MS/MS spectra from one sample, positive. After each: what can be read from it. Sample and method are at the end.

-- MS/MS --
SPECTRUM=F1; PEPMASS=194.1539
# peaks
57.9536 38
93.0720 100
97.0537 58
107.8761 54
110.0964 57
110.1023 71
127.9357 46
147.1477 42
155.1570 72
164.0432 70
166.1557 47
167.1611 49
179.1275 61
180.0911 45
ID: Best ion formula, uncertain: C12H20NO+. A better scan would help confirm this. Much of the strong signal is not assigned to this ion. Eluted at 21.7 min. Collision energy 15.

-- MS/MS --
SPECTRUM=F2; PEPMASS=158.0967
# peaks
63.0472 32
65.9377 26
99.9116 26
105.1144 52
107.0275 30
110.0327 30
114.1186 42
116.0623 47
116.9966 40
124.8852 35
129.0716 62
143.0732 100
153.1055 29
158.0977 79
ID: Unassigned. Eluted at 22.3 min. Collision energy 15.

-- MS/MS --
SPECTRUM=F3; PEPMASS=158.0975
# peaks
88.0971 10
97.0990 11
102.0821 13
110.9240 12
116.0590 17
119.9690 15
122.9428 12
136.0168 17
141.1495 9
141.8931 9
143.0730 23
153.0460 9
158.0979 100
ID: Composition C11H12N+; not identified further. A better scan would help confirm this. Eluted at 23.0 min. Collision energy 15.

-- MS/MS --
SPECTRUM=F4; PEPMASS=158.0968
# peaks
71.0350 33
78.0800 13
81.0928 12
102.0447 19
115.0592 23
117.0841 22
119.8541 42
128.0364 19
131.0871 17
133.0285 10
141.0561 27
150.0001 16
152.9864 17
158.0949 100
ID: Best ion formula, uncertain: C11H12N+. A better scan would help confirm this. Much of the strong signal is not assigned to this ion. Eluted at 23.6 min. Collision energy 15.

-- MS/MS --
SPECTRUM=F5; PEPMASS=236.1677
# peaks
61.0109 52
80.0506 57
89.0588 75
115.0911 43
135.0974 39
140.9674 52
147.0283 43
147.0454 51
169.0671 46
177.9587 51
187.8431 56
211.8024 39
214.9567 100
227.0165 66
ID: Fragments with one fitting formula: 89.0588 C4H9O2+, 80.0506 C5H6N+. Often a marker: 89.0588 (polyethylene glycol unit); isomers are possible. Eluted at 23.6 min. Collision energy 15.

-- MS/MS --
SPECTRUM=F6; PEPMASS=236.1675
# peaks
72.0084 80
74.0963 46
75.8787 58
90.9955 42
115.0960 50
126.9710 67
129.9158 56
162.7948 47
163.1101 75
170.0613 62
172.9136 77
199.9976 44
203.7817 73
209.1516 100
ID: Fragments with one fitting formula: 74.0963 C4H12N+, 72.0084 C2H2NO2+. Eluted at 25.0 min. Collision energy 15.

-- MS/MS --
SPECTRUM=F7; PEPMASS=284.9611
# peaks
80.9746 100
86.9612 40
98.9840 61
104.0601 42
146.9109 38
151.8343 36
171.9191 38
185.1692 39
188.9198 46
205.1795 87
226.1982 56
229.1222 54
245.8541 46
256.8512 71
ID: Best ion formula, uncertain: C6H13Cl3O4P+. Much of the strong signal is not assigned to this ion. Eluted at 25.1 min. Collision energy 15.

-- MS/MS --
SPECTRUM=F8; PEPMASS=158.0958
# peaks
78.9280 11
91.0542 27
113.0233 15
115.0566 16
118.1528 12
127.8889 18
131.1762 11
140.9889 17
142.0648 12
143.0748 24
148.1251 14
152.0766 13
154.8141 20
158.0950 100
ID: Composition C11H12N+; not identified further. A better scan would help confirm this. Much of the strong signal is not assigned to this ion. Eluted at 25.1 min. Collision energy 15.

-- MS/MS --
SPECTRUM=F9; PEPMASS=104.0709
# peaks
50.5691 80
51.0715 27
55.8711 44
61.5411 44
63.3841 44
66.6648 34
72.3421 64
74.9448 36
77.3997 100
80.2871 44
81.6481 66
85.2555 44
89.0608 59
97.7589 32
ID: Best ion formula, uncertain: C4H10NO2+. Much of the strong signal is not assigned to this ion. Eluted at 25.3 min. Collision energy 15.

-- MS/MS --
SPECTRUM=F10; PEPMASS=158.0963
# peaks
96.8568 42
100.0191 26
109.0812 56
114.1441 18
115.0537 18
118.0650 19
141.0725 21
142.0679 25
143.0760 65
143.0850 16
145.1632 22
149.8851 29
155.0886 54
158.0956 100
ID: Best ion formula, uncertain: C11H12N+. Much of the strong signal is not assigned to this ion. Eluted at 25.6 min. Collision energy 15.

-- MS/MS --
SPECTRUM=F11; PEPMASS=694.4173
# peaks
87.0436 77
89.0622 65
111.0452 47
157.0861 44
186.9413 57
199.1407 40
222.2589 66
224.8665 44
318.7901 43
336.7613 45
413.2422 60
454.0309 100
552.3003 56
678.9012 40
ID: Fragments with one fitting formula: 111.0452 C6H7O2+, 87.0436 C4H7O2+. Eluted at 26.9 min. Collision energy 15.

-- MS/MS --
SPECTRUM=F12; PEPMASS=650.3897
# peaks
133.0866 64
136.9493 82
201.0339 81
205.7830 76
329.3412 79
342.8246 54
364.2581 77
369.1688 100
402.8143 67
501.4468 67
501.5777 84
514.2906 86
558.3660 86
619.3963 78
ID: Likely multiply charged ion. Another ion of the same compound would help confirm this. The spectrum may be mixed. Eluted at 27.1 min. Collision energy 15.

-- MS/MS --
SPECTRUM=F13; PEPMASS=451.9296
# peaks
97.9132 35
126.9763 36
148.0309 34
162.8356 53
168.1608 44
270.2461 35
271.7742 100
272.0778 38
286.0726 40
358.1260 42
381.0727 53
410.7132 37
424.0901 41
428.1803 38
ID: Likely multiply charged ion. Another ion of the same compound would help confirm this. The spectrum may be mixed. Eluted at 27.3 min. Collision energy 15.

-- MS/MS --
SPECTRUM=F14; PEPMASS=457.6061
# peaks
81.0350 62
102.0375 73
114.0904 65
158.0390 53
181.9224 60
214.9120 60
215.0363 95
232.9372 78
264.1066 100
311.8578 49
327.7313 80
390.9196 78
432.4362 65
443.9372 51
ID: Likely multiply charged ion. Another ion of the same compound would help confirm this. The spectrum may be mixed. Eluted at 27.5 min. Collision energy 15.

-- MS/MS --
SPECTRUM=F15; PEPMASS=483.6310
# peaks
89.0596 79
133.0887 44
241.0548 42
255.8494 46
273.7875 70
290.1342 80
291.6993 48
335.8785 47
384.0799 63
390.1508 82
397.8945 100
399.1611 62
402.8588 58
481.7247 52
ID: Fragments with one fitting formula: 89.0596 C4H9O2+. Often a marker: 89.0596 (polyethylene glycol unit); isomers are possible. Eluted at 27.6 min. Collision energy 15.

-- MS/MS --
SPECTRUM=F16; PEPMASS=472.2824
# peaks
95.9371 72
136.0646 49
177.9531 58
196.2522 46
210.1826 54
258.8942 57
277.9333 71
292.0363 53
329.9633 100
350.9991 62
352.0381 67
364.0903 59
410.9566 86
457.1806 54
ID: Likely multiply charged ion. Another ion of the same compound would help confirm this. The spectrum may be mixed. Eluted at 27.6 min. Collision energy 15.

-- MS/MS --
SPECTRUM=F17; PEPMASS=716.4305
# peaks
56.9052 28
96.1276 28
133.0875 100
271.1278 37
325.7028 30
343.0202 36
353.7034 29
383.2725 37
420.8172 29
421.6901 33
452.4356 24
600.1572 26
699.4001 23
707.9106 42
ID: Best ion formula, uncertain: C36H58N7O8+. The call may need more than this one scan. Eluted at 27.7 min. Collision energy 15.

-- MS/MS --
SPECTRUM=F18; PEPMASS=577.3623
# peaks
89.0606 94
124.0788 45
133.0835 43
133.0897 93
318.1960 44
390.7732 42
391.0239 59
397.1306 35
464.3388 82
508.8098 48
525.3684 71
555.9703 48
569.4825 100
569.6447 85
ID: Likely multiply charged ion. Another ion of the same compound would help confirm this. Eluted at 27.7 min. Collision energy 15.

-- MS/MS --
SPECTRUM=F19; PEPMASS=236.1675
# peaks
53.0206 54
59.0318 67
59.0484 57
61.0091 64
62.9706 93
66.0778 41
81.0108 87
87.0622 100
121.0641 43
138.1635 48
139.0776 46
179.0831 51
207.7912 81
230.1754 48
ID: Fragments with one fitting formula: 59.0484 C3H7O+. Eluted at 27.7 min. Collision energy 15.

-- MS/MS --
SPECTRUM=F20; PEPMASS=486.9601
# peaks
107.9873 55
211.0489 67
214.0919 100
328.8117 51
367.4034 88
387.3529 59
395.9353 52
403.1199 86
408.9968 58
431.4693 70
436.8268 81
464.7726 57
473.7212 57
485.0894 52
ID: Likely multiply charged ion. Another ion of the same compound would help confirm this. The spectrum may be mixed. Eluted at 27.7 min. Collision energy 15.

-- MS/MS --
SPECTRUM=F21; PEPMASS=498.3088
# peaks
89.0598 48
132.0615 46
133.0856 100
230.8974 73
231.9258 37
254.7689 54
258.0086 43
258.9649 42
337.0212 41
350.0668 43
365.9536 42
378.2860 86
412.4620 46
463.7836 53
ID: Likely multiply charged ion. Another ion of the same compound would help confirm this. The spectrum may be mixed. Eluted at 27.9 min. Collision energy 15.

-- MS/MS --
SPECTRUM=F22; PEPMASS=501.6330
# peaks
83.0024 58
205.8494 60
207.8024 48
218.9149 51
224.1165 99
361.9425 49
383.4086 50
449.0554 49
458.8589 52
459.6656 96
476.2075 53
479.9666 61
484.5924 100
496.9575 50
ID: Likely multiply charged ion. Another ion of the same compound would help confirm this. The spectrum may be mixed. Eluted at 28.0 min. Collision energy 15.

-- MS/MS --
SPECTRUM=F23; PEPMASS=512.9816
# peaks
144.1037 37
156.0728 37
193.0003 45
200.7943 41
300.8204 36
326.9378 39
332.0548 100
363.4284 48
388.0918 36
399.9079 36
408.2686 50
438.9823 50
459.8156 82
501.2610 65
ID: Likely multiply charged ion. Another ion of the same compound would help confirm this. The spectrum may be mixed. Eluted at 28.0 min. Collision energy 15.

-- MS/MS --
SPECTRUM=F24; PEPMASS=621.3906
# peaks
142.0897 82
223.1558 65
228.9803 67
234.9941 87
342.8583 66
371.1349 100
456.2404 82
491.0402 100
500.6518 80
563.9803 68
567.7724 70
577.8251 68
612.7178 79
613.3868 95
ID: Likely multiply charged ion. Another ion of the same compound would help confirm this. The spectrum may be mixed. Eluted at 28.1 min. Collision energy 15.

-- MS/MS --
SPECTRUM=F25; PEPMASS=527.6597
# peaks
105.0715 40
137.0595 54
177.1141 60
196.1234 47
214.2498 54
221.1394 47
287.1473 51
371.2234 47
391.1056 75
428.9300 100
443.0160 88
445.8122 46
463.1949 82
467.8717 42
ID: Likely multiply charged ion. Another ion of the same compound would help confirm this. The spectrum may be mixed. Eluted at 28.1 min. Collision energy 15.

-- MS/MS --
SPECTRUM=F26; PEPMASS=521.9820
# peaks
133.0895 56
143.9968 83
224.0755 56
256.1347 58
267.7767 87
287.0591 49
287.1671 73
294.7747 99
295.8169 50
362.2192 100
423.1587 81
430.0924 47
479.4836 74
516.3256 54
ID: Likely multiply charged ion. Another ion of the same compound would help confirm this. The spectrum may be mixed. Eluted at 28.1 min. Collision energy 15.

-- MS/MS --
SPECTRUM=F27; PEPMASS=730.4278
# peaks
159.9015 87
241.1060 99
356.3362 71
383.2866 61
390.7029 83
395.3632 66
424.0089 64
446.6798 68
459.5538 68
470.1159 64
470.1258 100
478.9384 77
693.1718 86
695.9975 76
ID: Likely multiply charged ion. Another ion of the same compound would help confirm this. Eluted at 28.2 min. Collision energy 15.

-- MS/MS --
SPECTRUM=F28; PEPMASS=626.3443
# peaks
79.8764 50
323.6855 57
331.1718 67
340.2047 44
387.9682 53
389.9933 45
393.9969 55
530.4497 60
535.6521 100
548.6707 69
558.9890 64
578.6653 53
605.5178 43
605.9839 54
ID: Likely multiply charged ion. Another ion of the same compound would help confirm this. Eluted at 28.2 min. Collision energy 15.

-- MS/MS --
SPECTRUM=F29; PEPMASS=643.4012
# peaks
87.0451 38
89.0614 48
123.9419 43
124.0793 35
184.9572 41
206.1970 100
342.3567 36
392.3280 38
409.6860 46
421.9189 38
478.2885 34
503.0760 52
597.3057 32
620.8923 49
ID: Fragments with one fitting formula: 87.0451 C4H7O2+. Eluted at 28.2 min. Collision energy 15.

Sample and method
MS platform: Waters SYNAPT G2-S
